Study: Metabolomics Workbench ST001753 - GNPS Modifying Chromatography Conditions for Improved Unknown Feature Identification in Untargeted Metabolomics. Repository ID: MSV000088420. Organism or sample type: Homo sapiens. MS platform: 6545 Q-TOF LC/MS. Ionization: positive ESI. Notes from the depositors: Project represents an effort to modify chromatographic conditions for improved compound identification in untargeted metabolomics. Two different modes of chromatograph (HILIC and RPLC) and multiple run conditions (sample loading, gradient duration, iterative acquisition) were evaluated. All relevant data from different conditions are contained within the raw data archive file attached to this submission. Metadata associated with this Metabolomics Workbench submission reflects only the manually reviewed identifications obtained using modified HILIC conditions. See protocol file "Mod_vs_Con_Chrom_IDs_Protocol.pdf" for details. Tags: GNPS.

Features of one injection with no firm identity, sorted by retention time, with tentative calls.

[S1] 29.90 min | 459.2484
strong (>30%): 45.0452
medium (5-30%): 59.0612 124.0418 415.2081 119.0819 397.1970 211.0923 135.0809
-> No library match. No formula scored well. Low-mass fragments fit 135.0809 C9H11O+, 59.0612 C2H7N2+.

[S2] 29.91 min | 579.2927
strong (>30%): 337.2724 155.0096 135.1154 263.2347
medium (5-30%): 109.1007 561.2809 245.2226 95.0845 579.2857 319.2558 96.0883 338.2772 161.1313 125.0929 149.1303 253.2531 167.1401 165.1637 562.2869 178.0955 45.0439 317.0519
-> Fragments: 337.2724 C21H37O3+, 263.2347 C18H31O+, 155.0096 C3H8O5P+. Tentatively the lipid LPI 18:2 (C27H49O12P, [M+H-H2O]+). Estimated probability 0.58.

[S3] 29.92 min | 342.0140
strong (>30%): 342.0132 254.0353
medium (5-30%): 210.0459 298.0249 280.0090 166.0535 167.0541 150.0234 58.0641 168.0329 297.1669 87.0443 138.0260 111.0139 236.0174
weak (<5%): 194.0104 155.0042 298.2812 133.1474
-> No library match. No formula scored well. Neutral losses: CO2 to 298.0249. Low-mass fragments fit 87.0443 C4H7O2+, 58.0641 C3H8N+.

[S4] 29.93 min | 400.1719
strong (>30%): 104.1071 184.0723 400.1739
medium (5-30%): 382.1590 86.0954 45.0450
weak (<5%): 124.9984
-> Main product ions: 184.0723 C5H15NO4P+, 104.1071 C5H14NO+, 86.0954 C5H12N+. Tentatively the lipid LPC 7:1;O2 (C15H30NO9P, [M+H]+). Estimated probability 0.70.

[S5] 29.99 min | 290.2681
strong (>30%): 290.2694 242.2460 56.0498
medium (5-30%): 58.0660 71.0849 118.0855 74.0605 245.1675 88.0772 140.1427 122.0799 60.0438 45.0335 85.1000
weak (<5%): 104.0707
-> Fragments: 242.2460 C15H32NO+, 71.0849 C5H11+, 58.0660 C3H8N+, 56.0498 C3H6N+. C16H36NO3+; most likely C16H35NO3 as [M+H]+. No structure assigned. Estimated probability 0.86.
Possible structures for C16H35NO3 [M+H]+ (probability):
N,N-bis(2-hydroxyethyl)dodecan-1-amine oxide, CCCCCCCCCCCC[N+]([O-])(CCO)CCO: 0.49
none of these: 0.51

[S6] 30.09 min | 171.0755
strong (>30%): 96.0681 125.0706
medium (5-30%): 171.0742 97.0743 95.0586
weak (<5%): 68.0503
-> Assigned ions: 125.0706 C6H9N2O+, 68.0503 C4H6N+. Tentatively 1-methyl-5-imidazolelactic acid, Cn1cncc1CC(O)C(=O)O or a related isomer (C7H10N2O3, [M+H]+). Likely class: Azoles. Estimated probability 0.51.
Possible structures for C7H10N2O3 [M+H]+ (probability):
1-methyl-5-imidazolelactic acid, Cn1cncc1CC(O)C(=O)O: 0.45
2-hydroxy-3-(1-methylimidazol-4-yl)propanoic acid, Cn1cnc(CC(O)C(=O)O)c1: 0.07
none of these: 0.48

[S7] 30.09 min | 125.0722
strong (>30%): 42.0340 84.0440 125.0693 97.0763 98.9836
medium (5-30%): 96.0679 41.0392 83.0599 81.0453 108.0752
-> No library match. No formula scored well. Neutral losses: CO to 97.0763. Low-mass fragments fit 97.0763 C5H9N2+, 84.0440 C4H6NO+, 83.0599 C4H7N2+, 81.0453 C4H5N2+, 42.0340 C2H4N+, 41.0392 C3H5+. Commonly read as 84.0440 (glutamate or glutamine fragment), though other structures fit.

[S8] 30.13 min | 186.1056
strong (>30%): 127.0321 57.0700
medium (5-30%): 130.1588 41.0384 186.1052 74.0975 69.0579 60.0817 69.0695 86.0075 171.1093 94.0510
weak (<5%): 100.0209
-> Fragments: 127.0321 C5H7N2S+, 74.0975 C4H12N+, 57.0700 C4H9+, 41.0384 C3H5+. Best ion formula, uncertain: C8H16N3S+. Estimated probability 0.57.
Possible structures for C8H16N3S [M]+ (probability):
C[N+](C)(C)CCc1c[nH]c(=S)[nH]1: 0.19
C[N+](C)(C)CCn1cc[nH]c1=S (in silico): 0.03
none of these: 0.78
